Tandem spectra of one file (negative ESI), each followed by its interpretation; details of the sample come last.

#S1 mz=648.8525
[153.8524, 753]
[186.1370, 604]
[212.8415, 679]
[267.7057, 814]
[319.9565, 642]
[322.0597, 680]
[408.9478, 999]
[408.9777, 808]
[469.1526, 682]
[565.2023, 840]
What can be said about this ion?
Reads as inorganic or metal-containing ion. Eluted at 857 s. CE 30.

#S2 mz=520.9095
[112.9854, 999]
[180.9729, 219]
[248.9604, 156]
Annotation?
Reads as inorganic or metal-containing ion. Eluted at 855 s. CE 30.

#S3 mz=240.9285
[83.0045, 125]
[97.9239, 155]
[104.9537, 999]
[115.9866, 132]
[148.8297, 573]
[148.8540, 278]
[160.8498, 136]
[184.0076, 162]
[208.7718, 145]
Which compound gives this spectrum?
Reads as inorganic or metal-containing ion. Eluted at 854 s. CE 30.

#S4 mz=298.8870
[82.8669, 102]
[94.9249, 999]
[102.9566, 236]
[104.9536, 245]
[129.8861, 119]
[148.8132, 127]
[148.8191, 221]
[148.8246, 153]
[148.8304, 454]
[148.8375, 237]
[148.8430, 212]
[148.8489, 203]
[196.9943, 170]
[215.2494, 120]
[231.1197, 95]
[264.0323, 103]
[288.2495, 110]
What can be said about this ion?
Reads as inorganic or metal-containing ion. The spectrum may be mixed. Eluted at 853 s. CE 30.

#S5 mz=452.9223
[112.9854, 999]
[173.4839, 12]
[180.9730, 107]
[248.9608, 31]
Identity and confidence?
Probably not a sample metabolite as such: salt cluster ion, C7H7O14Na6-. Eluted at 856 s. CE 30.

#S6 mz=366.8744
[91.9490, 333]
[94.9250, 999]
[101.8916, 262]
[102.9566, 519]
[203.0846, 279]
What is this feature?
Reads as inorganic or metal-containing ion. Eluted at 857 s. CE 30.

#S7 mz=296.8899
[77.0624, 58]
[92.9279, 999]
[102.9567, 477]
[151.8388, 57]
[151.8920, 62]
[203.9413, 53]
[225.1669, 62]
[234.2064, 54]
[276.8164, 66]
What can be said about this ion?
Reads as inorganic or metal-containing ion. The spectrum may be mixed. Eluted at 855 s. CE 30.

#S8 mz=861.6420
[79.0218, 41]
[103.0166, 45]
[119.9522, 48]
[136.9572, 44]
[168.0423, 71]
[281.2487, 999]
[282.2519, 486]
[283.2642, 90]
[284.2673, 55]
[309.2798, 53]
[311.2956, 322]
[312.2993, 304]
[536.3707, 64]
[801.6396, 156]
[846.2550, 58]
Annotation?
Likely the lipid PC 38:1 (C46H90NO8P, [M+HCOO]-). The selected precursor is its M+1 isotope peak. Eluted at 819 s. CE 30.

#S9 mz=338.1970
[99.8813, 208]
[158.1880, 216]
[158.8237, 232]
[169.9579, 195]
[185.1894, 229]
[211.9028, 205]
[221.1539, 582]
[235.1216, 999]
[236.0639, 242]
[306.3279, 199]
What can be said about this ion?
Best ion formula, uncertain: C18H28NO5-. Eluted at 857 s. CE 30.

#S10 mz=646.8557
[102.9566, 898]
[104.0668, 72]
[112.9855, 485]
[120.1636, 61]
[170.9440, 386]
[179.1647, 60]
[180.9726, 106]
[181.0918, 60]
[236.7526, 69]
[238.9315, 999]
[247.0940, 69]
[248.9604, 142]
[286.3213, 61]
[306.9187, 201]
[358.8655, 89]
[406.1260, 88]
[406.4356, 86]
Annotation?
Reads as inorganic or metal-containing ion. Eluted at 852 s. CE 30.

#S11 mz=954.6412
[77.9846, 245]
[92.9000, 269]
[112.9853, 999] C2H2NaO4-
[236.2868, 320]
[291.1643, 262] C20H21NO-•
[370.1600, 304]
[556.5160, 302]
[623.5688, 240]
[629.8498, 227]
[631.2841, 273] C28H49NaO12P-
[880.5154, 269]
Annotation?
Best ion formula, uncertain: C50H94NNaO12P-. Another ion of the same compound would help confirm this. Eluted at 841 s. CE 30.

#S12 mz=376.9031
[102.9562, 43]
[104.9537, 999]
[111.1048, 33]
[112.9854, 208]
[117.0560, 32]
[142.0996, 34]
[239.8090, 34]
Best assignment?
Reads as inorganic or metal-containing ion. Eluted at 855 s. CE 30.

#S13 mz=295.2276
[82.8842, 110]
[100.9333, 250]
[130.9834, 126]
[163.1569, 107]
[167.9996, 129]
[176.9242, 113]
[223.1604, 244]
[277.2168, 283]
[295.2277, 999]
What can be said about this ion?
Best ion formula, uncertain: C18H31O3-. Eluted at 824 s. CE 30.

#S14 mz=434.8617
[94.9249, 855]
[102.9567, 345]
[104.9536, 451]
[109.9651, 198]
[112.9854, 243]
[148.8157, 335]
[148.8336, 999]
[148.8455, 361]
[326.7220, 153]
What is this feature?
Reads as inorganic or metal-containing ion. Eluted at 843 s. CE 30.

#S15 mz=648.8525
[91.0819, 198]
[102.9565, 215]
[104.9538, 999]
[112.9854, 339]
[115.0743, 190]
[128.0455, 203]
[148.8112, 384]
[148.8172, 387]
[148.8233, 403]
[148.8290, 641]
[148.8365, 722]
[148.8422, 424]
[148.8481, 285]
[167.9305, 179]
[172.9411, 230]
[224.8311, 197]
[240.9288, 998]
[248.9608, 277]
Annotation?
Reads as inorganic or metal-containing ion. Eluted at 819 s. CE 30.

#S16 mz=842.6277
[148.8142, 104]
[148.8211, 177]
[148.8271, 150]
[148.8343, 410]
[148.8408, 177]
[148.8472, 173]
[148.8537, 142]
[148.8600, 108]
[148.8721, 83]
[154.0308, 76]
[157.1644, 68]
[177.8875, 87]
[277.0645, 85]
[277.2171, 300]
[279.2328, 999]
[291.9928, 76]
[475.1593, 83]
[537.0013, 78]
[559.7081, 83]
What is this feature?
Tentatively the lipid PC O-38:3 (C46H88NO7P, [M+HCOO]-). Much of the strong signal is not assigned to this ion. Eluted at 810 s. CE 30.

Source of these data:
Organism or sample type: Helicoverpa armigera
MS platform: Thermo Fusion Tribrid Orbitrap
Sample metadata: time: early response (0.5-6 h); method: negative mode; treatment: artificial diet with rCanPI-7 protease inhibitor; material: whole larvae; medium: artificial diet; chromatography: Reversed phase; ACQUITY UPLC HSS T3 (100 x 2.1mm,1.8um)
Project: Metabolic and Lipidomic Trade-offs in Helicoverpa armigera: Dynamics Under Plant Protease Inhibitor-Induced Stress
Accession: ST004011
